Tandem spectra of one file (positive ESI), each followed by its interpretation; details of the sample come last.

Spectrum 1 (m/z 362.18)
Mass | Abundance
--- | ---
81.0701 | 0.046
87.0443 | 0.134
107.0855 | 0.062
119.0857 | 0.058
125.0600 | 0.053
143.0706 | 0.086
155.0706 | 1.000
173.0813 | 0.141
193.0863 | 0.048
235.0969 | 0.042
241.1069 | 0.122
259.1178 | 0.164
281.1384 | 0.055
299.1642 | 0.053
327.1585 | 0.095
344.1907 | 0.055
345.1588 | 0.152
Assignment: Small ions: 173.0813 C8H13O4+, 155.0706 C8H11O3+, 143.0706 C7H11O3+, 107.0855 C8H11+, 87.0443 C4H7O2+. Elutes at 8.1 min.

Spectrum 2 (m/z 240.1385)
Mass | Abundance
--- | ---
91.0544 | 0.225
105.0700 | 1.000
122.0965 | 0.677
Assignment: Small ions: 122.0965 C8H12N+, 105.0700 C8H9+, 91.0544 C7H7+. Commonly read as 91.0544 (benzyl or tropylium), though other structures fit. Elutes at 8.4 min.

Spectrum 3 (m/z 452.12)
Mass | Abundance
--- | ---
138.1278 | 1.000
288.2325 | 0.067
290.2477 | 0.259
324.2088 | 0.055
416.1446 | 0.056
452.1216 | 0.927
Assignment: Small ions: 138.1278 C9H16N+. Elutes at 8.4 min.

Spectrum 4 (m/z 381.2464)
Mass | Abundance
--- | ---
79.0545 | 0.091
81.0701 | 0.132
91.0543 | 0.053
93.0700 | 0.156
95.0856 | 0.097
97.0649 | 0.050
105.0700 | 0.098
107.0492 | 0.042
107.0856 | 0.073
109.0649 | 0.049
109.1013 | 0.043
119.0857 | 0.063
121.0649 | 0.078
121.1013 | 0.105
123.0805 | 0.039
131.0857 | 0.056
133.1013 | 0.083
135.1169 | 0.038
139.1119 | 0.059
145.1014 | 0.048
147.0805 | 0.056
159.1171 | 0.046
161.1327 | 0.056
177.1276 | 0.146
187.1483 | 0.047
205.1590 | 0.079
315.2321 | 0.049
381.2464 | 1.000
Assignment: Small ions: 121.1013 C9H13+, 105.0700 C8H9+, 95.0856 C7H11+, 93.0700 C7H9+, 81.0701 C6H9+. Elutes at 8.1 min.

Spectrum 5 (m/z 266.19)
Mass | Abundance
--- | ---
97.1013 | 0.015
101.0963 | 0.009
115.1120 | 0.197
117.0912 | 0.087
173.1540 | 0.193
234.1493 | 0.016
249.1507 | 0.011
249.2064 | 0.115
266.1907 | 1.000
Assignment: Small ions: 173.1540 C10H21O2+, 117.0912 C6H13O2+, 115.1120 C7H15O+, 97.1013 C7H13+. Elutes at 8.1 min.

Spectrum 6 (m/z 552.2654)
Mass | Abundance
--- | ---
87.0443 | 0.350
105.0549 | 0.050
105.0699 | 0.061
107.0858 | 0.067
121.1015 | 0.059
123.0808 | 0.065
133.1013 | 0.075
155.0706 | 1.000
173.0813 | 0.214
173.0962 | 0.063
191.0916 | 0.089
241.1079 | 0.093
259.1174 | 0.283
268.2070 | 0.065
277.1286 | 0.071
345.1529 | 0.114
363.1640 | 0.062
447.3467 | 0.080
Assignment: Small ions: 173.0813 C8H13O4+, 155.0706 C8H11O3+, 133.1013 C10H13+, 107.0858 C8H11+, 87.0443 C4H7O2+. Elutes at 8.1 min.

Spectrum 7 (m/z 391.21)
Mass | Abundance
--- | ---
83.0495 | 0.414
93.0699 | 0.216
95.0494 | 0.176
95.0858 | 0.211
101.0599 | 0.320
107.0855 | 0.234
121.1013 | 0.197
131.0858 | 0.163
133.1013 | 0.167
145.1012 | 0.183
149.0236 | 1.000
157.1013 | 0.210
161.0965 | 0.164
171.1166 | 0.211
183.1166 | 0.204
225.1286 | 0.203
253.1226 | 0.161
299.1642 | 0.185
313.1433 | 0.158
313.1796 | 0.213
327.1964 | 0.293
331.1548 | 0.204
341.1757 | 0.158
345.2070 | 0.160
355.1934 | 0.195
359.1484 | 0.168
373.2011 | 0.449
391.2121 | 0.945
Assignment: Small ions: 107.0855 C8H11+, 101.0599 C5H9O2+, 95.0858 C7H11+, 93.0699 C7H9+, 83.0495 C5H7O+. Elutes at 8.2 min.

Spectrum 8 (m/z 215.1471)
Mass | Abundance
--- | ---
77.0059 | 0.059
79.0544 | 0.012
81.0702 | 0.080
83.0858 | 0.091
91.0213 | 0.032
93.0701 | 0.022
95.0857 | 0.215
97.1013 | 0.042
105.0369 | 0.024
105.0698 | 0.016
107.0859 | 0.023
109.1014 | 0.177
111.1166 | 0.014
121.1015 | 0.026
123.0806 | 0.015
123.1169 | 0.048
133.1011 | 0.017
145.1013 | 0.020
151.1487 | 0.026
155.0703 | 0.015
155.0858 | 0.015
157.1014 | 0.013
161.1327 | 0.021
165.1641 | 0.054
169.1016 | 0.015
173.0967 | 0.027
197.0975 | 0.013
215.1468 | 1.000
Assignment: Small ions: 165.1641 C12H21+, 109.1014 C8H13+, 95.0857 C7H11+, 83.0858 C6H11+, 81.0702 C6H9+. Elutes at 8.2 min.

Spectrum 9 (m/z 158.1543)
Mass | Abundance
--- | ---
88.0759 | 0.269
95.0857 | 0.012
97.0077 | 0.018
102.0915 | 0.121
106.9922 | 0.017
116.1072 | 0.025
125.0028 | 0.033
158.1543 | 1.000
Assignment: Small ions: 116.1072 C6H14NO+, 102.0915 C5H12NO+, 88.0759 C4H10NO+. Elutes at 8.0 min.

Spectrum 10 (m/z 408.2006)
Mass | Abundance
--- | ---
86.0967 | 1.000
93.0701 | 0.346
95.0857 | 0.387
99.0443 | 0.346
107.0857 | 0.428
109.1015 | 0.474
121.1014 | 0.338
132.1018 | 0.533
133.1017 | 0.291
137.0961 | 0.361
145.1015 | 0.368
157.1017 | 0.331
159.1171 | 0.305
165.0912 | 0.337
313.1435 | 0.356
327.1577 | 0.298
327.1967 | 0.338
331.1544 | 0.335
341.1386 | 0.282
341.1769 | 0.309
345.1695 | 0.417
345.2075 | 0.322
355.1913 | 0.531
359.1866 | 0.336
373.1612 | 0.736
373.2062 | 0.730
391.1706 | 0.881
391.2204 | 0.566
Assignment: Small ions: 132.1018 C6H14NO2+, 109.1015 C8H13+, 107.0857 C8H11+, 95.0857 C7H11+, 86.0967 C5H12N+. Commonly read as 86.0967 (leucine or isoleucine immonium), though other structures fit. Elutes at 8.0 min.

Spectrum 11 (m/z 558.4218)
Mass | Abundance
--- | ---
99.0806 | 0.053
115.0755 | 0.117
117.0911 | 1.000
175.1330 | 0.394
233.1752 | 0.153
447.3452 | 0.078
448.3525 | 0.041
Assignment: Small ions: 117.0911 C6H13O2+, 115.0755 C6H11O2+, 99.0806 C6H11O+. Elutes at 8.4 min.

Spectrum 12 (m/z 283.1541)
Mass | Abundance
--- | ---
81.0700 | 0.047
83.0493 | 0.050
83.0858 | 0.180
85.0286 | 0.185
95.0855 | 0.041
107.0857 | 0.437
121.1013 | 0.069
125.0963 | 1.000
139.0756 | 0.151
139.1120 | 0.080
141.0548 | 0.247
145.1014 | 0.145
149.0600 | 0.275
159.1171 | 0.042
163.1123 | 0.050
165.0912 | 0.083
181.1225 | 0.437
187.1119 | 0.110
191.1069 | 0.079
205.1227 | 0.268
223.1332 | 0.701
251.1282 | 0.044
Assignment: Small ions: 141.0548 C7H9O3+, 125.0963 C8H13O+, 107.0857 C8H11+, 85.0286 C4H5O2+, 83.0858 C6H11+. Elutes at 7.9 min.

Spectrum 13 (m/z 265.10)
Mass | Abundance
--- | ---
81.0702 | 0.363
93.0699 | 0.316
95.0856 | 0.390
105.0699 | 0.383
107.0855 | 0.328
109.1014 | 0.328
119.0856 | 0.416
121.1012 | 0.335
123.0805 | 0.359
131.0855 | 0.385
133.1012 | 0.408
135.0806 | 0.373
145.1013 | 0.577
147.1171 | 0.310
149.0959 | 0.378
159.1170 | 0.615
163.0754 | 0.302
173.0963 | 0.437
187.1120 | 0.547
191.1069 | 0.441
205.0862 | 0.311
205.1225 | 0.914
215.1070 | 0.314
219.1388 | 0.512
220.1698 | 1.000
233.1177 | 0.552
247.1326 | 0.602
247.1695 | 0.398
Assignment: Small ions: 159.1170 C12H15+, 145.1013 C11H13+, 133.1012 C10H13+, 119.0856 C9H11+, 95.0856 C7H11+. Elutes at 8.4 min.

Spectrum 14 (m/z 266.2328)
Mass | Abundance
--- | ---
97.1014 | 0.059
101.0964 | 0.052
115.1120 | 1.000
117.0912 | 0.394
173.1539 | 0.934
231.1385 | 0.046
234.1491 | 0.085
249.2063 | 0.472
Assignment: Unknown. Elutes at 8.1 min.

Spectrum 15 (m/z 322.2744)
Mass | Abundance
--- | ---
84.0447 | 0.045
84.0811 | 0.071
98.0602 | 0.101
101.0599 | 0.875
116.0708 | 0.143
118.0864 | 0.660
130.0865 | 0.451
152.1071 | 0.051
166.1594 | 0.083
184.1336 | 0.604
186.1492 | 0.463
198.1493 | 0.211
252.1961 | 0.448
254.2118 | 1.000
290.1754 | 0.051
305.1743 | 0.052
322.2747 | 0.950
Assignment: Small ions: 130.0865 C6H12NO2+, 118.0864 C5H12NO2+, 116.0708 C5H10NO2+, 101.0599 C5H9O2+, 98.0602 C5H8NO+. Elutes at 7.9 min.

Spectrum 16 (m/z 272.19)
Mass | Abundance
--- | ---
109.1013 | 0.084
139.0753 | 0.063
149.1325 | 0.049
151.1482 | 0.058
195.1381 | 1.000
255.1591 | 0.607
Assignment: Small ions: 151.1482 C11H19+, 109.1013 C8H13+. Elutes at 8.4 min.

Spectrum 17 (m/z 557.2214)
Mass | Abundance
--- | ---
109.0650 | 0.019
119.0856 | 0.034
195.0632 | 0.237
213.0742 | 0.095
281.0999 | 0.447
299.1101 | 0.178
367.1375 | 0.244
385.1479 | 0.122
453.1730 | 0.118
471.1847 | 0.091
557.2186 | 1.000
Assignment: Small ions: 119.0856 C9H11+. Elutes at 8.1 min.

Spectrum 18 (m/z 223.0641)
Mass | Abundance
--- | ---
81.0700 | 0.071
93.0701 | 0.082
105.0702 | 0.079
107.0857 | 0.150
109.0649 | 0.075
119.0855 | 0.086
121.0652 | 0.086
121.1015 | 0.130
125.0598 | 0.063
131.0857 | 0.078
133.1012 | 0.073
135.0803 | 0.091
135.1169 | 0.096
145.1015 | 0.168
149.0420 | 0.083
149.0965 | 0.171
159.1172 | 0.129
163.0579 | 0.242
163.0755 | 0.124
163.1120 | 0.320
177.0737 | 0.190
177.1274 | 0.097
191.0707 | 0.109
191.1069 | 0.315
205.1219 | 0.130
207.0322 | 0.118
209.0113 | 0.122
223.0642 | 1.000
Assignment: Small ions: 135.0803 C9H11O+, 121.0652 C8H9O+, 119.0855 C9H11+, 107.0857 C8H11+, 93.0701 C7H9+. Elutes at 8.1 min.

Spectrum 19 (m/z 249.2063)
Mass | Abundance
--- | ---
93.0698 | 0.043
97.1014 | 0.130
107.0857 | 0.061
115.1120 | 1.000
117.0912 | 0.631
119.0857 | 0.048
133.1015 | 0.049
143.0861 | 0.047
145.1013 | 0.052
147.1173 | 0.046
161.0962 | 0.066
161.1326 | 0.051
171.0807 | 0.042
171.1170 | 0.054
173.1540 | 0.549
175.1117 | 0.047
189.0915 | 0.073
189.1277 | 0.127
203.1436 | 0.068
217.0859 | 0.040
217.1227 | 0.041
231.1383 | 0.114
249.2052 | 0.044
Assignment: Small ions: 173.1540 C10H21O2+, 117.0912 C6H13O2+, 115.1120 C7H15O+. Elutes at 8.1 min.

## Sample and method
Source given for the study: environmental samples
Instrument: Q Exactive
Setting: coral reef, Moorea
Material: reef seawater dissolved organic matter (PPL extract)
Extract: solid-phase extraction (PPL)
Project: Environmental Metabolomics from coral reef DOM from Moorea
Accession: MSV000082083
